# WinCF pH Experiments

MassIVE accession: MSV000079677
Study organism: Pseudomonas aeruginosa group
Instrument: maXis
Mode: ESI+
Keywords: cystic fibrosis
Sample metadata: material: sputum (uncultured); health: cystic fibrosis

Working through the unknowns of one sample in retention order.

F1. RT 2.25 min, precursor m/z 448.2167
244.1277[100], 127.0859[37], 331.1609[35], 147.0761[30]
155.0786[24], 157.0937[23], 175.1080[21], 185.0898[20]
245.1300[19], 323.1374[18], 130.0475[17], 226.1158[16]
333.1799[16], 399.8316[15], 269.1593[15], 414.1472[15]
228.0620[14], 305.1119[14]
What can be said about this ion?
Fragments with one fitting formula: 147.0761 C5H11N2O3+.

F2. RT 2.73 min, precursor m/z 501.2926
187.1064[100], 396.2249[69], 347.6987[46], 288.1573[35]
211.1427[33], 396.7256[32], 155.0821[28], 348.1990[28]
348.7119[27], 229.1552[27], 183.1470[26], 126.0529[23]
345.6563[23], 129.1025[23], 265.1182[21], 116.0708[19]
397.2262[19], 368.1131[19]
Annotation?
Fragments with one fitting formula: 129.1025 C6H13N2O+, 116.0708 C5H10NO2+.

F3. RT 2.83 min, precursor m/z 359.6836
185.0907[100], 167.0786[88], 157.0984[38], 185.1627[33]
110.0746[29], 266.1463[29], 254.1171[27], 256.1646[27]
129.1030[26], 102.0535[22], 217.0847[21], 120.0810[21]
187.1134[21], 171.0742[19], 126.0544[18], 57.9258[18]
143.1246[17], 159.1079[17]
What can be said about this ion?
Fragments with one fitting formula: 129.1030 C6H13N2O+, 120.0810 C8H10N+. Often a marker: 120.0810 (phenylalanine immonium); isomers are possible.

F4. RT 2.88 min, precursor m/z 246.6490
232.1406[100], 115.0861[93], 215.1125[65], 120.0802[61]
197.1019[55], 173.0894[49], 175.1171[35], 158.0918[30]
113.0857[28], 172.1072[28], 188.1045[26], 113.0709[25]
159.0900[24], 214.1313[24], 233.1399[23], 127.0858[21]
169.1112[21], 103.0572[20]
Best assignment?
No annotation.

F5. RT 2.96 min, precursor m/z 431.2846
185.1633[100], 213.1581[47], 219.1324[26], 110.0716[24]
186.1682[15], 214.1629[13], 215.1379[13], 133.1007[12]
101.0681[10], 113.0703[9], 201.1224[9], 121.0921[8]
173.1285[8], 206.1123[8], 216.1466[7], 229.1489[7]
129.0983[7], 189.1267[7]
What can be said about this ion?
Fragments with one fitting formula: 133.1007 C10H13+, 113.0703 C5H9N2O+.

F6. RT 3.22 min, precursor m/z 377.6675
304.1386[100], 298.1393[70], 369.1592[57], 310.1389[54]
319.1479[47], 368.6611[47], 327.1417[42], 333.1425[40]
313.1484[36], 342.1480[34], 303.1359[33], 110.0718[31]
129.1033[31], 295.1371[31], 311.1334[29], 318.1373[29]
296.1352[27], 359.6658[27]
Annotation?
Unknown.

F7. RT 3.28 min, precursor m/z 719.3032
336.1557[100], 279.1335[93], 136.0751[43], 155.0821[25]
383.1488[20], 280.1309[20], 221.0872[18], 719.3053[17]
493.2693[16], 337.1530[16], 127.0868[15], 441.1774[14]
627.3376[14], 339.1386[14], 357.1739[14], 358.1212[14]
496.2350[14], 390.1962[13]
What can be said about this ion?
Fragments with one fitting formula: 127.0868 C6H11N2O+. Formula candidates: C37H47N6O5S2+ (100% of fragment height).

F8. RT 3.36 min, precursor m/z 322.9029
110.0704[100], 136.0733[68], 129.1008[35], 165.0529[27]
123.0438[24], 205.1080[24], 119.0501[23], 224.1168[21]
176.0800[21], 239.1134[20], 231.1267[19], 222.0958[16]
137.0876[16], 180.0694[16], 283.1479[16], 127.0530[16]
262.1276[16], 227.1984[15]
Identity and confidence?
Fragments with one fitting formula: 110.0704 C5H8N3+. Often a marker: 110.0704 (histidine immonium); isomers are possible.

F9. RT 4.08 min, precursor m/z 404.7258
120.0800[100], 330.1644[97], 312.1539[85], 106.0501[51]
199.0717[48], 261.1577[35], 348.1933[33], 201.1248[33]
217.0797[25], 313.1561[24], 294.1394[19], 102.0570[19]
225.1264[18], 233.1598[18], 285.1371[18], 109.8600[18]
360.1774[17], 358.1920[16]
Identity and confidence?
Fragments with one fitting formula: 120.0800 C8H10N+, 106.0501 C3H8NO3+. Often a marker: 120.0800 (phenylalanine immonium); isomers are possible.

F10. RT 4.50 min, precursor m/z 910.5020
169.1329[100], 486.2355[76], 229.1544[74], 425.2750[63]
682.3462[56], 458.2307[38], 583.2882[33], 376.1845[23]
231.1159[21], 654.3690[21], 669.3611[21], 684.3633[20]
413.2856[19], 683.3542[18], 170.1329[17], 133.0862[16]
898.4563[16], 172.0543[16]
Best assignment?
Fragments with one fitting formula: 133.0862 C6H13O3+. Often a marker: 133.0862 (polyethylene glycol unit); isomers are possible.

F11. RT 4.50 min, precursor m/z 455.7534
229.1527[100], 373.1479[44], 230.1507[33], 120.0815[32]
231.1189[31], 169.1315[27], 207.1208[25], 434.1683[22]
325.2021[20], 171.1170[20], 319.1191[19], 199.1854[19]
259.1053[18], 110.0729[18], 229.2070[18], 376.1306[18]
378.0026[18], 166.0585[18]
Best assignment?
Fragments with one fitting formula: 171.1170 C13H15+, 120.0815 C8H10N+. Often a marker: 120.0815 (phenylalanine immonium); isomers are possible.

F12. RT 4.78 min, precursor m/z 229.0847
151.0379[100] [C8H7O3+ loss of C6H6], 105.0331[29] [C7H5O+ loss of C7H8O2], 149.0780[10], 133.0497[10]
139.0824[9], 110.0728[9], 108.0190[8], 134.0052[8]
136.9294[7], 77.9344[7], 95.0497[7] [C6H7O+ loss of C8H6O2], 121.0703[7]
208.0632[7], 213.1082[7], 106.0397[7], 128.9795[7]
147.9492[7], 147.0656[7]
What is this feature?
Ion formula probably C14H13O3+. Class: Benzene and substituted derivatives. Estimated probability 0.73.
Chance of each structure for C14H12O3 [M+H]+: 0.25 oxybenzone, COc1ccc(C(=O)c2ccccc2)c(O)c1; 0.75 none of these

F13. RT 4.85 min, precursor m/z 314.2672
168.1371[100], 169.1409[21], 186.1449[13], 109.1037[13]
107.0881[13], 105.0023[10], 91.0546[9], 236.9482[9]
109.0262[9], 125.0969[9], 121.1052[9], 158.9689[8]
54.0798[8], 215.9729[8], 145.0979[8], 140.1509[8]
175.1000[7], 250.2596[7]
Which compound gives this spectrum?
Fragments with one fitting formula: 91.0546 C7H7+.

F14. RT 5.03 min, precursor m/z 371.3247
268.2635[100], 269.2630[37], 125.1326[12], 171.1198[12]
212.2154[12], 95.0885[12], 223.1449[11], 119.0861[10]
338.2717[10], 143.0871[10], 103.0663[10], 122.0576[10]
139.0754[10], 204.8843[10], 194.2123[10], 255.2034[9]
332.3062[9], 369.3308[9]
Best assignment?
Fragments with one fitting formula: 125.1326 C9H17+, 119.0861 C9H11+.

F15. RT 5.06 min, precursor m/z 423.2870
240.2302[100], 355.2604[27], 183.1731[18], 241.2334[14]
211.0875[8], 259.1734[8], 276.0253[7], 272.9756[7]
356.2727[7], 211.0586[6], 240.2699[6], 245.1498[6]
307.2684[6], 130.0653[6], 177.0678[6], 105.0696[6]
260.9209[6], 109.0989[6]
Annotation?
Fragments with one fitting formula: 130.0653 C9H8N+, 105.0696 C8H9+.

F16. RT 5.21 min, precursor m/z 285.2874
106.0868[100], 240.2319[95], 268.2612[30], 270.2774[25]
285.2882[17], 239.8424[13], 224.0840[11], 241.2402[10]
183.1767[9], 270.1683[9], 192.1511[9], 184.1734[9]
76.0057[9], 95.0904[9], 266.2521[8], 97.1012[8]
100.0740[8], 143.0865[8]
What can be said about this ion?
Precursor loses NH3 to 268.2612.

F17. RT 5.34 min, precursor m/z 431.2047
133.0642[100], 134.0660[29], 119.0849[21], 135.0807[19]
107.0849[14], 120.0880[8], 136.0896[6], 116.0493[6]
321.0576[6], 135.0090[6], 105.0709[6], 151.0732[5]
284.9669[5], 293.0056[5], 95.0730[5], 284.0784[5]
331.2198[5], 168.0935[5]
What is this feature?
Fragments with one fitting formula: 135.0807 C9H11O+, 119.0849 C9H11+, 116.0493 C8H6N+, 107.0849 C8H11+.

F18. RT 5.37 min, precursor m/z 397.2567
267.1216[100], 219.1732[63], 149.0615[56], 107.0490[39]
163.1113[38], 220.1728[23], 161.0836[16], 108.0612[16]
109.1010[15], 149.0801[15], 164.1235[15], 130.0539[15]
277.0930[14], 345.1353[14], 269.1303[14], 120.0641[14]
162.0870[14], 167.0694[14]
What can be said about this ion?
Likely CC(C)(C)c1cc(CCC(=O)OCC(CO)(CO)CO)cc(C(C)(C)C)c1O (C22H36O6, [M+H]+). Much of the strong signal is not assigned to this ion.

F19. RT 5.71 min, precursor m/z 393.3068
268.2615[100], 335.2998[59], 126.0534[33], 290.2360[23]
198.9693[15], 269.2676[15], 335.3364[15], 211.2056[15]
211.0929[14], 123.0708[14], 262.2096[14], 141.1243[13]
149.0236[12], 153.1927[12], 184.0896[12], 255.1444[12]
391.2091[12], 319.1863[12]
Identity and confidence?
Ion formula probably C21H42N2NaO3+. This ion alone may not settle the call. Much of the strong signal is not assigned to this ion.

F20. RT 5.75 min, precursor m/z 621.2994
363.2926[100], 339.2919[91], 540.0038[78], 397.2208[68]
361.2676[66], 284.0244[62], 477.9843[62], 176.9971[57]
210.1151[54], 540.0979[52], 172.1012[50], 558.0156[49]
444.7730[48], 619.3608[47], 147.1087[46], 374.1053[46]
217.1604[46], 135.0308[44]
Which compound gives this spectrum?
Ion formula probably C29H50O12P+. The call may need more than this one scan. Much of the strong signal is not assigned to this ion.

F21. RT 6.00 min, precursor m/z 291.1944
249.1847[100] [C16H25O2+ loss of C2H2O], 233.1535[35] [C15H21O2+ loss of C3H6O], 250.1860[24], 219.1397[21]
234.1562[18], 217.1612[16], 233.2072[11], 118.9190[10]
171.1197[9], 165.1097[8], 249.2211[8], 133.0679[7]
218.1577[7], 156.9678[7], 117.9974[7], 162.9483[7]
160.0962[7], 149.0343[7]
Identity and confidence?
Ion formula probably C18H27O3+. Estimated probability 0.69.
Chance of each structure for C18H26O3 [M+H]+: 0.20 Inocoterone acetate, CCC1=C2CCC3(C)C(OC(C)=O)CCC3C2CCC1=O; 0.80 none of these

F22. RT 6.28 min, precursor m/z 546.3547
184.0722[100], 104.1068[30] [C5H14NO+], 485.2615[27], 146.9803[18]
339.2896[17] [C21H39O3+], 486.2659[16], 258.1094[14] [C8H21NO6P+], 185.0723[11]
340.2903[10], 105.1124[10], 104.1263[6], 365.2998[6]
122.1004[6], 291.2231[6], 460.2508[6], 291.0626[5] [C11H16O7P+]
119.0860[5] [C9H11+], 209.0075[5]
What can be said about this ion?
Likely formula C28H52NO7P ([M+H]+, ion C28H53NO7P+). Class: Glycerophospholipids. Estimated probability 0.84.

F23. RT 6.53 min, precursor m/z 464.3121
292.2989[100] [C20H38N+ loss of C3H9O6P], 293.3006[26], 310.3091[25] [C20H40NO+ loss of C3H7O5P], 390.2772[10] [C20H41NO4P+ loss of C3H6O2]
464.3070[10], 311.3110[9], 142.0235[9], 155.0133[9]
164.9210[9], 294.3073[8], 327.2896[8] [C20H39O3+ loss of C3H8NO3P], 264.2728[7]
321.2348[7], 136.9317[7], 353.1840[6], 107.0861[6] [C8H11+]
377.1917[6], 97.1037[6]
Identity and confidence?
Likely formula C23H46NO6P ([M+H]+, ion C23H47NO6P+). Class: Glycerophospholipids. Estimated probability 0.82.

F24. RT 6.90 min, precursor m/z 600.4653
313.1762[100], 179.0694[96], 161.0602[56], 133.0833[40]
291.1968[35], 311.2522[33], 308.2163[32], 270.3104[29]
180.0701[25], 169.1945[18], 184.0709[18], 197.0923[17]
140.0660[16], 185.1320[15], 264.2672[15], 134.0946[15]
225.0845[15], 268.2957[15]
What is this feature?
Ion formula probably C30H66NO10+. A better scan would help confirm this.

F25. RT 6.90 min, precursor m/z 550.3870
184.0720[100], 104.1051[27], 367.3193[15] [C23H43O3+ loss of C5H14NO4P], 291.1887[13]
550.3848[13] [C28H57NO7P+ (precursor)], 262.9826[11], 478.3288[9] [C24H49NO6P+ loss of C4H8O], 258.2779[9] [C16H36NO+]
164.9285[9], 50.9544[9], 123.1149[9], 489.2905[8]
531.3607[8], 261.0906[8], 340.2957[8], 329.2758[8]
288.2981[7], 437.8286[7]
Which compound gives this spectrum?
A weak lead: LPC 20:1, C28H56NO7P, [M+H]+. Estimated probability 0.61.
